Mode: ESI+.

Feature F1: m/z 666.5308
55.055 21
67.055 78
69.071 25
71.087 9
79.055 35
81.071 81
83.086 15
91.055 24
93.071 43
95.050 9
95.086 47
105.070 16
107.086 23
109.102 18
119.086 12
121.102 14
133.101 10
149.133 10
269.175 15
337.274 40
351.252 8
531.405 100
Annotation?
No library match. No formula scored well. Low-mass fragments fit 149.133 C11H17+, 133.101 C10H13+, 121.102 C9H13+, 119.086 C9H11+, 109.102 C8H13+, 107.086 C8H11+, 105.070 C8H9+, 95.086 C7H11+, 95.050 C6H7O+, 93.071 C7H9+, 91.055 C7H7+, 83.086 C6H11+, 81.071 C6H9+, 79.055 C6H7+. Collision energy 27.5.

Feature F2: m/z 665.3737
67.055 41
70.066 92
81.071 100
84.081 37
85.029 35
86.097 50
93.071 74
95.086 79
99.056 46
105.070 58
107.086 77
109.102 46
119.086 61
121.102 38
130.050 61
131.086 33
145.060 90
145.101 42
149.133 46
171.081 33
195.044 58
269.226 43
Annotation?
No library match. No formula scored well. Low-mass fragments fit 149.133 C11H17+, 145.101 C11H13+, 131.086 C10H11+, 130.050 C5H8NO3+, 121.102 C9H13+, 119.086 C9H11+, 109.102 C8H13+, 107.086 C8H11+, 105.070 C8H9+, 99.056 C4H7N2O+, 95.086 C7H11+, 93.071 C7H9+, 86.097 C5H12N+, 85.029 C4H5O2+, 84.081 C5H10N+, 81.071 C6H9+, 67.055 C5H7+. Collision energy 27.5.

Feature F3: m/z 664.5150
55.055 31 C4H7+
57.034 17 C3H5O+
67.055 88 C5H7+
69.071 31 C5H9+
79.055 53 C6H7+
81.071 100 C6H9+
83.086 19 C6H11+
91.055 42 C7H7+
93.070 59 C7H9+
95.086 56 C7H11+
105.070 38 C8H9+
107.086 31 C8H11+
109.102 28 C8H13+
119.086 25 C9H11+
121.102 22 C9H13+
131.086 21 C10H11+
133.101 17 C10H13+
135.117 17 C10H15+
145.101 19 C11H13+
147.117 17 C11H15+
275.201 16 C18H27O2+
337.274 33 C21H37O3+
Annotation?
Ion formula probably C39H70NO7+. Collision energy 27.5.

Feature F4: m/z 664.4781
55.055 8 C4H7+
59.050 23 C3H7O+
67.055 18 C5H7+
69.071 8 C5H9+
79.055 13 C6H7+
81.071 35 C6H9+
93.070 11 C7H9+
95.086 16 C7H11+
107.086 9 C8H11+
109.065 10 C7H9O+
111.045 12 C6H7O2+
119.086 7 C9H11+
135.117 7 C10H15+
137.060 100 C8H9O2+
147.117 7 C11H15+
231.175 8 C16H23O+
249.186 8 C16H25O2+
277.180 54 C17H25O3+
295.191 8 C17H27O4+
335.258 26
351.217 16 C20H31O5+
611.431 52 C38H59O6+ (2 H2O + NH3 lost)
Identity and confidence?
C38H66NO8+; most likely C38H62O8 as [M+NH4]+. No structure assigned. Estimated probability 0.87. Collision energy 27.5.

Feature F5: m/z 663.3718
55.055 2 C4H7+
57.034 2 C3H5O+
61.029 6 C2H5O2+
67.055 8 C5H7+
69.034 4 C4H5O+
73.029 4 C3H5O2+
79.055 5 C6H7+
81.034 2 C5H5O+
81.071 6 C6H9+
85.029 5 C4H5O2+
91.040 3 C3H7O3+
91.055 3 C7H7+
93.070 5 C7H9+
95.086 4 C7H11+
97.029 5 C5H5O2+
105.070 2 C8H9+
109.102 4 C8H13+
119.086 2 C9H11+
121.101 3 C9H13+
413.179 4 C18H30NaO9+
491.262 9 C25H40NaO8+ (C9H16O3 lost)
663.372 100 C34H56NaO11+ (precursor)
Best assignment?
Ion formula probably C34H56NaO11+. Estimated probability 0.56. Collision energy 27.5.

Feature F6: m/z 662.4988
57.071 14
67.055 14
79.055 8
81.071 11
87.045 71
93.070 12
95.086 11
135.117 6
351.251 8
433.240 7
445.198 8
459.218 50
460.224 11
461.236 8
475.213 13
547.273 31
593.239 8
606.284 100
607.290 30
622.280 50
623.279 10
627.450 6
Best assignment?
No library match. No formula scored well. Low-mass fragments fit 135.117 C10H15+, 95.086 C7H11+, 93.070 C7H9+, 87.045 C4H7O2+, 81.071 C6H9+, 79.055 C6H7+, 67.055 C5H7+. Collision energy 27.5.

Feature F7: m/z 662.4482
55.055 19 C4H7+
57.034 15 C3H5O+
57.071 9 C4H9+
67.055 85 C5H7+
69.071 22 C5H9+
79.055 13 C6H7+
81.071 38 C6H9+
83.086 26 C6H11+
87.045 15 C4H7O2+
91.055 9 C7H7+
93.070 15 C7H9+
95.086 21 C7H11+
97.102 8 C7H13+
107.086 9 C8H11+
109.102 64 C8H13+
119.086 8 C9H11+
121.102 13 C9H13+
135.117 9 C10H15+
173.118 15 C9H17O3+
229.144 100 C12H21O4+
311.258 84 C19H35O3+
465.358 89 C28H49O5+ (C6H15NO6 lost)
What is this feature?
Ion formula probably C34H64NO11+. Estimated probability 0.69. Collision energy 27.5.

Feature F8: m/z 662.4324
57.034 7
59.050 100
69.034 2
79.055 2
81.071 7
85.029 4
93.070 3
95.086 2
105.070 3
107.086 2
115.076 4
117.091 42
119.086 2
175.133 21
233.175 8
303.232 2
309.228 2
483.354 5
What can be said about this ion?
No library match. No formula scored well. Low-mass fragments fit 117.091 C6H13O2+, 81.071 C6H9+. Collision energy 27.5.

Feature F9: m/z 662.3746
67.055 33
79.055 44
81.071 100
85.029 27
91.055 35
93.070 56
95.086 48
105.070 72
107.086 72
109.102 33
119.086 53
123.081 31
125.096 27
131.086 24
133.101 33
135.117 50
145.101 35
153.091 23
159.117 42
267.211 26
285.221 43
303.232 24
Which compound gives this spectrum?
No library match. Tentative formulas, best first: C32H56NO13+ (score 0.64, explains 96%). If right, neutral C32H52O13, [M+NH4]+. Assuming C32H56NO13+: peaks explained: 303.232 C20H31O2+, 285.221 C20H29O+, 267.211 C20H27+, 159.117 C12H15+, 153.091 C9H13O2+, 145.101 C11H13+, 135.117 C10H15+, 133.101 C10H13+, 131.086 C10H11+, 125.096 C8H13O+, 123.081 C8H11O+, 119.086 C9H11+, 109.102 C8H13+, 107.086 C8H11+, 105.070 C8H9+, 95.086 C7H11+, 93.070 C7H9+, 91.055 C7H7+, 85.029 C4H5O2+, 81.071 C6H9+, 79.055 C6H7+, 67.055 C5H7+. Collision energy 27.5.

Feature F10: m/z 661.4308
55.055 34 C4H7+
67.055 58 C5H7+
69.071 42 C5H9+
79.055 53 C6H7+
81.034 45 C5H5O+
81.071 100 C6H9+
91.055 48 C7H7+
93.071 79 C7H9+
95.050 32 C6H7O+
95.086 63 C7H11+
105.070 69 C8H9+
107.086 66 C8H11+
109.102 62 C8H13+
119.086 68 C9H11+
121.102 57 C9H13+
131.086 42 C10H11+
133.101 43 C10H13+
145.101 42 C11H13+
157.102 35 C12H13+
159.117 33 C12H15+
559.221 51
619.240 85
Identity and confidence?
Ion formula probably C38H61O9+. Estimated probability 0.57. Collision energy 27.5.

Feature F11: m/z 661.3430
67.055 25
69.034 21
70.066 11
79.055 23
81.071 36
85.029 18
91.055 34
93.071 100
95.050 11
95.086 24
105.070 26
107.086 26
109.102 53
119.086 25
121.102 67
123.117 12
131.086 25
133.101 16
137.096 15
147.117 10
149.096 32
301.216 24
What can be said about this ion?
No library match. No formula scored well. Low-mass fragments fit 149.096 C10H13O+, 147.117 C11H15+, 137.096 C9H13O+, 133.101 C10H13+, 131.086 C10H11+, 123.117 C9H15+, 121.102 C9H13+, 119.086 C9H11+, 109.102 C8H13+, 107.086 C8H11+, 105.070 C8H9+, 95.086 C7H11+, 95.050 C6H7O+, 93.071 C7H9+, 91.055 C7H7+, 85.029 C4H5O2+, 81.071 C6H9+, 79.055 C6H7+. Collision energy 27.5.

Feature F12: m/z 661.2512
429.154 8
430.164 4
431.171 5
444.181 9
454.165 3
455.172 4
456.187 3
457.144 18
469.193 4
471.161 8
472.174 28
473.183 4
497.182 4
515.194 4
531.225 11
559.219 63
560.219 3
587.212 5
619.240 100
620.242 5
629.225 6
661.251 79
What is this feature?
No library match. Tentative formulas, best first: C34H37N4O10+ (score 0.31, explains 90%). Collision energy 27.5.

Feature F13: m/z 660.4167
55.055 20 C4H7+
59.050 12 C3H7O+
69.071 32 C5H9+
83.086 18 C6H11+
85.029 14 C4H5O2+
87.045 26 C4H7O2+
89.060 41 C4H9O2+
95.086 6 C7H11+
97.102 24 C7H13+
103.039 100 C4H7O3+
103.076 8 C5H11O2+
109.101 7 C8H13+
111.117 16 C8H15+
131.071 9 C6H11O3+
133.086 15 C6H13O3+
147.065 10 C6H11O4+
183.175 7 C12H23O+
191.091 8 C8H15O5+
235.118 8 C10H19O6+
273.242 9 C16H33O3+
297.155 19 C12H25O8+
481.337 41 C24H49O9+ (C6H13NO5 lost)
Identity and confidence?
Ion formula probably C30H62NO14+. Estimated probability 0.58. Collision energy 27.5.

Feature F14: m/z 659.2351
400.153 8
422.139 6 C27H20NO4+
423.146 7
436.155 5 C28H22NO4+
437.163 13 C26H21N4O3+
451.184 6 C20H27N4O8+
480.181 5 C30H26NO5+ (C4H9N3O5 lost)
493.189 12
495.165 7
508.175 10
509.184 5 C29H25N4O5+ (C5H10O5 lost)
512.166 13 C25H26N3O9+ (C9H9NO lost)
521.182 14
522.160 5
553.209 21
572.224 7
581.203 65 C32H29N4O7+ (C2H6O3 lost)
599.211 20
613.230 23 C33H33N4O8+ (CH2O2 lost)
631.238 5
641.225 100 C34H33N4O9+ (H2O lost)
659.235 25 C34H35N4O10+ (precursor)
What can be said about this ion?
[M+H]+ of C34H34N4O10, probably Cc1c(CCC(=O)O)c2cc3[nH]c(cc4nc(cc5nc(cc1[nH]2)C(=O)C5(C)CC(=O)O)C(=O)C4(C)CC(=O)O)c(C)c3CCC(=O)O. Estimated probability 0.73. Collision energy 27.5.
Candidates for C34H34N4O10 [M+H]+, with the chance of each: Cc1c(CCC(=O)O)c2cc3[nH]c(cc4nc(cc5nc(cc1[nH]2)C(=O)C5(C)CC(=O)O)C(=O)C4(C)CC(=O)O)c(C)c3CCC(=O)O 73% | other 27%

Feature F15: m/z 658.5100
55.055 2
57.071 33 C4H9+
69.071 4 C5H9+
71.086 28 C5H11+
73.066 9 C4H9O+
83.086 4
85.102 17 C6H13+
87.045 8 C4H7O2+
89.060 100 C4H9O2+
97.102 4 C7H13+
99.117 2
111.117 3
117.091 8 C6H13O2+
131.070 3
133.086 49 C6H13O3+
177.112 20 C8H17O4+
183.211 3
221.139 4
227.238 2
271.264 6 C17H35O2+
315.289 3
641.487 3
What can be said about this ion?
Tentatively C13-Alcohol-10-ethoxylate, CCCCCCCCCCCCCOCCOCCOCCOCCOCCOCCOCCOCCOCCOCCO or a related isomer (C33H68O11, [M+NH4]+). Estimated probability 0.53. Collision energy 27.5.
Candidates for C33H68O11 [M+NH4]+, with the chance of each: C13-Alcohol-10-ethoxylate, CCCCCCCCCCCCCOCCOCCOCCOCCOCCOCCOCCOCCOCCOCCO 38% | CC(C)CCCCCCCCCCOCCOCCOCCOCCOCCOCCOCCOCCOCCOCCO 4% | other 58%

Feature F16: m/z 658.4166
55.055 6 C4H7+
57.034 8 C3H5O+
67.055 18 C5H7+
69.071 5 C5H9+
79.055 19 C6H7+
81.071 100 C6H9+
91.055 6 C7H7+
93.071 13 C7H9+
95.086 11 C7H11+
99.081 5 C6H11O+
105.070 5 C8H9+
107.086 7 C8H11+
109.102 6 C8H13+
119.086 5 C9H11+
121.101 7 C9H13+
127.076 11 C7H11O2+
135.117 4 C10H15+
145.086 4 C7H13O3+
201.112 52 C10H17O4+
261.222 11 C18H29O+
335.258 40 C21H35O3+
461.327 16 C28H45O5+ (C6H15NO6 lost)
What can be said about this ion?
C34H60NO11+; most likely C34H56O11 as [M+NH4]+. No structure assigned. Estimated probability 0.87. Collision energy 27.5.

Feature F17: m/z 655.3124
57.071 9 C4H9+
59.050 30 C3H7O+
117.091 9 C6H13O2+
234.076 11 C12H12NO4+
393.204 9 C20H29N2O6+
406.211 9
420.229 8 C25H30N3O3+
421.239 18
434.245 11 C26H32N3O3+
477.229 20
535.232 9
545.251 8
547.269 20
549.250 11 C33H33N4O4+ (C4H10O3 lost)
550.258 17 C30H36N3O7+ (C7H7N lost)
582.247 11
591.260 10
595.292 28 C35H39N4O5+ (C2H4O2 lost)
605.277 17 C36H37N4O5+ (CH6O2 lost)
623.287 100 C36H39N4O6+ (CH4O lost)
638.305 16
655.306 47
What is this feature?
C37H43N4O7+; most likely C37H42N4O7 as [M+H]+. No structure assigned. Likely class: Tetrapyrroles and derivatives. Estimated probability 0.81. Collision energy 27.5.
Candidates for C37H42N4O7 [M+H]+, with the chance of each: C=Cc1c(C)c2cc3[nH]c(cc4nc(c(CC(=O)OC)c5nc(cc1[nH]2)C(C)=C5C(=O)OC)C(CCC(=O)OC)C4C)c(C)c3CCO 38% | C=Cc1c2[nH]c(c1C)C=C1NC(=C(C(=O)C(=O)OC)c3[nH]c(c(C)c3C(=O)OC)C=c3[nH]c(c(C)c3CC)=C2)C(CCC(=O)OC)C1C 3% | other 59%

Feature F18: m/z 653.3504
81.071 1
93.070 1
95.086 1
105.070 1
107.086 1
109.102 1
119.086 1
145.100 1
201.038 2 C6H10NaO6+
203.052 2 C6H12NaO6+
473.287 6 C26H42NaO6+ (C6H12O6 lost)
473.406 1
475.303 24 C26H44NaO6+ (C6H10O6 lost)
476.305 1
653.351 100 C32H54NaO12+ (precursor)
Best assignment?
Tentatively Lyciumoside I, C=CC(C)(CCC=C(C)CCC=C(C)CCC=C(C)COC1OC(CO)C(O)C(O)C1O)OC1OC(CO)C(O)C(O)C1O or a related isomer (C32H54O12, [M+Na]+). Estimated probability 0.60. Collision energy 27.5.
Candidates for C32H54O12 [M+Na]+, with the chance of each: Lyciumoside I, C=CC(C)(CCC=C(C)CCC=C(C)CCC=C(C)COC1OC(CO)C(O)C(O)C1O)OC1OC(CO)C(O)C(O)C1O 6% | CC(=CCCC(C)=CCOC1OC(CO)C(O)C(O)C1O)CCC=C(C)CCC=C(C)COC1OC(CO)C(O)C(O)C1O 4% | other 90%

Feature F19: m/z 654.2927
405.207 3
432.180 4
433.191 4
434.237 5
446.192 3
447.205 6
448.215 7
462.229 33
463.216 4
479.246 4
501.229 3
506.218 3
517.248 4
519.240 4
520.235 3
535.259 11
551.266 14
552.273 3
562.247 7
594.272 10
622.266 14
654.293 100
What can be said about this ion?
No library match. No formula scored well. Mass differences fit CH4O to 622.266, C2H4O2 to 594.272. Collision energy 27.5.

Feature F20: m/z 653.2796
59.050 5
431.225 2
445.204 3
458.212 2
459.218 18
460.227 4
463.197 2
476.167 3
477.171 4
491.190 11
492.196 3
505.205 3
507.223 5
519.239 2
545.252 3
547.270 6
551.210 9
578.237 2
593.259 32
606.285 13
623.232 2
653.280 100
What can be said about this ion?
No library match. No formula scored well. Mass differences fit C2H4O2 to 593.259, C6H10O4 to 507.223. Collision energy 27.5.

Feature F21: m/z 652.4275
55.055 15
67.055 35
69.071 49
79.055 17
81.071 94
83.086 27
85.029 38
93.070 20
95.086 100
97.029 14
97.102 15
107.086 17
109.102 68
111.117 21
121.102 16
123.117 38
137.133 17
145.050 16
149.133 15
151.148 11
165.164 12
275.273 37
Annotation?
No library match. Tentative formulas, best first: C32H62NO12+ (score 0.62, explains 85%). Assuming C32H62NO12+: peaks explained: 275.273 C20H35+, 165.164 C12H21+, 151.148 C11H19+, 149.133 C11H17+, 145.050 C6H9O4+, 137.133 C10H17+, 123.117 C9H15+, 121.102 C9H13+, 111.117 C8H15+, 109.102 C8H13+, 107.086 C8H11+, 97.102 C7H13+, 97.029 C5H5O2+, 95.086 C7H11+, 93.070 C7H9+, 85.029 C4H5O2+, 83.086 C6H11+, 81.071 C6H9+, 79.055 C6H7+, 69.071 C5H9+, 67.055 C5H7+, 55.055 C4H7+. Collision energy 27.5.

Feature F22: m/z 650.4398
60.082 6 C3H10N+
71.074 4
86.097 30 C5H12N+
98.985 3
125.000 21 C2H6O4P+
184.073 100 C5H15NO4P+
650.440 6 C33H65NO9P+ (precursor)
Which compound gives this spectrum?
Likely the lipid PC 25:1;O (C33H65NO9P, [M]+). Estimated probability 0.70. Collision energy 27.5.

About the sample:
Source given for the study: Lycium chinense
MS platform: Q Exactive
Dataset: Reference metabolome of Lycium chinense, several tissues, redundant spectra removed
